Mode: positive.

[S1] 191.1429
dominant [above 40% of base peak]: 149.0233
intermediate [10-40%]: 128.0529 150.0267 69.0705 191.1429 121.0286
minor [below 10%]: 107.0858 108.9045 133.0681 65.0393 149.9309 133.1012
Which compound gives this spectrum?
Composition C13H19O+; not identified further. A better scan would help confirm this. Some main peaks are unassigned, so the spectrum may be mixed. tR 379 s.

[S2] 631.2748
dominant [above 40% of base peak]: 631.2747 [precursor] 587.2897 613.2662 [C34H37N4O7+]
intermediate [10-40%]: 166.0866 [C9H12NO2+] 315.1333 299.1370 [C14H21NO6+•] 146.0599 [C9H8NO+] 464.2164 [C23H32N2O8+•] 337.1169 [C16H19NO7+•] 285.1237 [C16H17N2O3+] 297.1227 239.1168 138.0915 [C8H12NO+] 120.0811 [C8H10N+]
Identity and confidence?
C34H39N4O8+; most likely C34H38N4O8 as [M+H]+. No structure assigned. (p = 0.91). tR 379 s.
Candidates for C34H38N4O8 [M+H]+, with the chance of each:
Brassica napus non-fluorescent chlorophyll catabolite 3, C=CC1=C(C)C(Cc2[nH]c(C3c4[nH]c(Cc5[nH]c(C=O)c(C)c5CCO)c(C)c4C(=O)C3C(=O)O)c(CCC(=O)O)c2C)NC1=O (0.42)
none of these (0.58)

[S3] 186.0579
dominant [above 40% of base peak]: 186.0581 [precursor]
intermediate [10-40%]: 106.0655 [C7H8N+] 93.0577 [C6H7N+•]
minor [below 10%]: 168.0475 [C8H10NOS+] 88.0220 [C3H6NS+] 55.9352 126.0550 [C6H8NO2+] 163.9398 116.9721 138.0547 [C7H8NO2+] 128.9507 57.0706 [C4H9+] 144.0654 120.9649
Annotation?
Ion formula probably C8H12NO2S+. (p = 0.53). tR 379 s.

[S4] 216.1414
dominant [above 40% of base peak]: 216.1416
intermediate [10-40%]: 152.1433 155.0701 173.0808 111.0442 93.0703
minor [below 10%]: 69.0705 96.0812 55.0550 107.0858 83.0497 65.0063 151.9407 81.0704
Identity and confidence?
By mass alone: 152.1433 C10H18N+, 96.0812 C6H10N+, 83.0497 C5H7O+, 81.0704 C6H9+, 69.0705 C5H9+. tR 382 s.

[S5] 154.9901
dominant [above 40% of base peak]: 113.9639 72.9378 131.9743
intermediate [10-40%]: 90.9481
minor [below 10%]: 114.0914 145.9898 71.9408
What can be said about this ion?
Reads as inorganic or metal-containing ion. (p = 0.80). tR 384 s.

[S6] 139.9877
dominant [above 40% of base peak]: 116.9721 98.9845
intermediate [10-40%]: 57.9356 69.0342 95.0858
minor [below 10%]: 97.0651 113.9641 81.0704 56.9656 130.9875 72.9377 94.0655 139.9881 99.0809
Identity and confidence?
Not annotated. tR 386 s.

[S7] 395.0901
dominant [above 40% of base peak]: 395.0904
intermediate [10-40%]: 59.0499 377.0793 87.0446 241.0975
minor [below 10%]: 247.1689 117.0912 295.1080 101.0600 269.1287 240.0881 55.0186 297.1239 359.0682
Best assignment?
By mass alone: 117.0912 C6H13O2+, 101.0600 C5H9O2+, 87.0446 C4H7O2+. tR 388 s.

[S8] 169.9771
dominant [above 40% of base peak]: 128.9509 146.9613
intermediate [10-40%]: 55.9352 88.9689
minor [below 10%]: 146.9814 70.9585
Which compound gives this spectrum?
Reads as inorganic or metal-containing ion. (p = 0.80). tR 390 s.

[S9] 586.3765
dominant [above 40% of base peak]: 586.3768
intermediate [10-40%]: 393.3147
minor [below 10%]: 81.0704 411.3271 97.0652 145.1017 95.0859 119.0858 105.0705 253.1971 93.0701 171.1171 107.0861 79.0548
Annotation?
By mass alone: 171.1171 C13H15+, 145.1017 C11H13+, 119.0858 C9H11+, 107.0861 C8H11+, 105.0705 C8H9+, 97.0652 C6H9O+, 95.0859 C7H11+, 93.0701 C7H9+, 81.0704 C6H9+, 79.0548 C6H7+. Candidate ion formulas, none certain: C31H56NO7S+ (score 0.37, explains 95%). tR 390 s.

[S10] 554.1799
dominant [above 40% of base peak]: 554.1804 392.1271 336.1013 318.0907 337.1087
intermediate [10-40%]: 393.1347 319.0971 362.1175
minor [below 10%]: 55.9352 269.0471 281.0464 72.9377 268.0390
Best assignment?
Candidate ion formulas, none certain: C24H32N3O10S+ (score 0.11, explains 91%). tR 392 s.

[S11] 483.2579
dominant [above 40% of base peak]: 483.2581 [precursor]
intermediate [10-40%]: 321.2055 [C19H29O4+] 150.0915 61.0291 [C2H5O2+] 85.0290 [C4H5O2+] 145.1009 [C11H13+] 265.1801 [C16H25O3+] 163.1115 [C11H15O+] 247.1696 [C16H23O2+] 363.2158 219.1744 [C15H23O+]
minor [below 10%]: 91.0394 [C3H7O3+] 97.0287 [C5H5O2+] 127.0393 [C6H7O3+]
Best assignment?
Ion formula probably C25H39O9+. A better scan would help confirm this. (p = 0.79). tR 394 s.

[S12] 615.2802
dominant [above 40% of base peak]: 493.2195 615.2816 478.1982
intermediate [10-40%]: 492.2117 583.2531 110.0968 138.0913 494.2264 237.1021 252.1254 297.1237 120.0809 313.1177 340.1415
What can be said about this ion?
C34H39N4O7+; most likely C34H38N4O7 as [M+H]+. No structure assigned. tR 396 s.

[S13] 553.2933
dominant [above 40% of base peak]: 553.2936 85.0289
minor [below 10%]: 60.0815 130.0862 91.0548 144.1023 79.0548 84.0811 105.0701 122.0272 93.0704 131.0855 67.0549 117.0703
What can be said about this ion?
By mass alone: 144.1023 C7H14NO2+, 131.0855 C10H11+, 130.0862 C6H12NO2+, 117.0703 C9H9+, 105.0701 C8H9+, 93.0704 C7H9+, 91.0548 C7H7+, 85.0289 C4H5O2+, 84.0811 C5H10N+, 79.0548 C6H7+. Candidate ion formulas, none certain: C28H45N2O7S+ (score 0.44, explains 82%). tR 398 s.

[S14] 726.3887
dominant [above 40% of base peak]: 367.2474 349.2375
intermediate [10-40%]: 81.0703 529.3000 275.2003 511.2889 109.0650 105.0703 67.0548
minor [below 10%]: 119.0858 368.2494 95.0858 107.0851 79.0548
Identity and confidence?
Candidate ion formulas, none certain: C33H60NO16+ (score 0.64, explains 85%); C46H52N3O5+ (score 0.10, explains 91%). Top candidate: [M+NH4]+ of C33H56O16. Assuming C33H60NO16+: fragments: 529.3000 C27H45O10+, 367.2474 C21H35O5+, 349.2375 C21H33O4+, 275.2003 C18H27O2+, 119.0858 C9H11+, 109.0650 C7H9O+, 107.0851 C8H11+, 105.0703 C8H9+, 95.0858 C7H11+, 81.0703 C6H9+, 79.0548 C6H7+, 67.0548 C5H7+. tR 402 s.

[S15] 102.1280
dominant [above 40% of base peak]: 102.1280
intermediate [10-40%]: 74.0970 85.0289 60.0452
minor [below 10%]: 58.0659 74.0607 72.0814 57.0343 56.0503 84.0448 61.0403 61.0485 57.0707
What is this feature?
[M+H]+ of C6H15N; best candidate, uncertain: Triethylamine, CCN(CC)CC. tR 404 s.

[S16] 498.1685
dominant [above 40% of base peak]: 130.0651 [C9H8N+]
intermediate [10-40%]: 219.0584 [C11H11N2OS+] 336.1162 [C19H18N3OS+] 143.0731 [C10H9N+•] 142.0650 [C10H8N+] 201.0486 [C11H9N2S+]
minor [below 10%]: 498.1720 [precursor] 169.0762 [C11H9N2+] 85.0288 [C4H5O2+]
Annotation?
C25H28N3O6S+; most likely C25H27N3O6S as [M+H]+. No structure assigned. (p = 0.76). tR 406 s.

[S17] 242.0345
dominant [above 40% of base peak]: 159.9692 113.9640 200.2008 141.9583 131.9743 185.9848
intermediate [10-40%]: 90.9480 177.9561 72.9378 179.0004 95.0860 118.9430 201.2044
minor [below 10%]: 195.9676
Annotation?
Reads as inorganic or metal-containing ion. (p = 0.80). tR 407 s.

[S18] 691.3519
dominant [above 40% of base peak]: 349.2369 [C21H33O4+]
intermediate [10-40%]: 275.2003 [C18H27O2+] 350.2410
minor [below 10%]: 511.2902 [C27H43O9+] 81.0704 [C6H9+] 105.0701 [C8H9+] 67.0549 [C5H7+] 257.1888 93.0701 [C7H9+] 293.2116 [C18H29O3+] 133.1012 [C10H13+] 145.1012 [C11H13+] 95.0859 [C7H11+] 107.0857 [C8H11+]
Best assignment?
Ion formula probably C33H55O15+. (p = 0.51). tR 409 s.

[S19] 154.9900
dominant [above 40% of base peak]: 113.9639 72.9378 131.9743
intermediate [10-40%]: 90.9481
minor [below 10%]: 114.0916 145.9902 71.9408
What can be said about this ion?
Reads as inorganic or metal-containing ion. (p = 0.80). tR 411 s.

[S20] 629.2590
dominant [above 40% of base peak]: 585.2696 299.1390 [C17H19N2O3+] 629.2604 [precursor] 146.0598 [C9H8NO+]
intermediate [10-40%]: 287.1386 [C16H19N2O3+] 611.2481 432.1892 [C22H28N2O7+•] 190.0504 [C10H8NO3+]
minor [below 10%]: 586.2716 458.1720 [C26H24N3O5+] 122.0598 [C7H8NO+] 96.0816 [C6H10N+] 269.1279 [C16H17N2O2+] 94.0657 [C6H8N+]
What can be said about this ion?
C34H37N4O8+; most likely C17H18N2O4 as [2M+H]+. No structure assigned. This ion alone may not settle the call. (p = 0.74). tR 412 s.

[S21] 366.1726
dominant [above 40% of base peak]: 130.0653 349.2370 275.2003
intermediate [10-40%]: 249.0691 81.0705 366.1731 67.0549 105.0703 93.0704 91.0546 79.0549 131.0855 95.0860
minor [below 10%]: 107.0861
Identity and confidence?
By mass alone: 131.0855 C10H11+, 130.0653 C9H8N+, 107.0861 C8H11+, 105.0703 C8H9+, 95.0860 C7H11+, 93.0704 C7H9+, 91.0546 C7H7+, 81.0705 C6H9+, 79.0549 C6H7+. tR 416 s.

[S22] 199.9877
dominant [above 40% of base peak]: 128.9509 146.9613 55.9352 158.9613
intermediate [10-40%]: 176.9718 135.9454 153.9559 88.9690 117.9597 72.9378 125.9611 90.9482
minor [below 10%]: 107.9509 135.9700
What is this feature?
Reads as inorganic or metal-containing ion. (p = 0.80). tR 417 s.

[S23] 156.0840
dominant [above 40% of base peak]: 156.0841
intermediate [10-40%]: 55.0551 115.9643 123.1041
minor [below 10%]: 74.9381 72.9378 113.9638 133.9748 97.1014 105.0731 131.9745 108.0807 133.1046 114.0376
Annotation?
Composition C8H14NS+; not identified further. Possibly formed in the source. tR 419 s.

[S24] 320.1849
dominant [above 40% of base peak]: 191.1065 [C12H15O2+]
intermediate [10-40%]: 163.1116 [C11H15O+] 119.0857 [C9H11+] 84.0813 [C5H10N+] 145.1012 [C11H13+] 302.1746 [C18H24NO3+] 320.1852 [precursor] 117.0702 [C9H9+] 91.0546 [C7H7+]
minor [below 10%]: 93.0703 [C7H9+] 121.1013 [C9H13+] 83.0496 [C5H7O+] 105.0703 [C8H9+] 192.1106
Which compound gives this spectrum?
Tentatively Coronatine, CCC1C=C(C(=O)NC2(C(=O)O)CC2CC)C2CCC(=O)C2C1 or a related isomer (C18H25NO4, [M+H]+). (p = 0.51). tR 419 s.
Candidates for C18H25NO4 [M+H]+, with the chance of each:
Coronatine, CCC1C=C(C(=O)NC2(C(=O)O)CC2CC)C2CCC(=O)C2C1 (0.34)
CCC1C=C(C(=O)N2C(=O)OCC2C(C)C)C2CCC(=O)C2C1 (0.05)
none of these (0.61)

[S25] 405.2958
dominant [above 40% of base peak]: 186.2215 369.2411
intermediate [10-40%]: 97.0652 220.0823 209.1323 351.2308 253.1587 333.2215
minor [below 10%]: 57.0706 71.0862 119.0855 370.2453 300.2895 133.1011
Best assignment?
By mass alone: 133.1011 C10H13+, 119.0855 C9H11+, 97.0652 C6H9O+, 71.0862 C5H11+. tR 422 s.

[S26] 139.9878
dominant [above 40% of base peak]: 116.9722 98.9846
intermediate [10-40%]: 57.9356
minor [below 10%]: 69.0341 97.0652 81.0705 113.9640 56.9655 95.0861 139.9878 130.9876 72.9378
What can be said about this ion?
Unknown. tR 425 s.

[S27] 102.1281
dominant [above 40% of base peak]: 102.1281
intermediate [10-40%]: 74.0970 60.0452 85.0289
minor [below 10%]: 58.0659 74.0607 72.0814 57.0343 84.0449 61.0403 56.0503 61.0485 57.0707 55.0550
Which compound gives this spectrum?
[M+H]+ of C6H15N; best candidate, uncertain: Triethylamine, CCN(CC)CC. tR 425 s.

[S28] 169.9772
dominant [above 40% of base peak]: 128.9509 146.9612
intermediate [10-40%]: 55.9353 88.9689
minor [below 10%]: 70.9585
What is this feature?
Reads as inorganic or metal-containing ion. (p = 0.80). tR 427 s.

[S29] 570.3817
dominant [above 40% of base peak]: 570.3819 [precursor]
intermediate [10-40%]: 122.0273 [C3H8NO2S+] 395.3297 81.0704 [C6H9+]
minor [below 10%]: 95.0860 [C7H11+] 255.2105 [C19H27+] 552.3714 [C31H54NO5S+] 105.0704 [C8H9+] 107.0858 [C8H11+] 145.1016 [C11H13+] 159.1170 [C12H15+] 119.0859 [C9H11+] 109.1017 [C8H13+] 534.3613 [C31H52NO4S+]
What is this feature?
C31H56NO6S+; most likely C31H55NO6S as [M+H]+. No structure assigned. (p = 0.82). tR 427 s.

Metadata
Run type: pooled QC
Dataset: MetaboLights MTBLS1550 - GNPS Metabolomics analysis identifies metabolites associated with systemic acquired resistance in Arabidopsis
Accession: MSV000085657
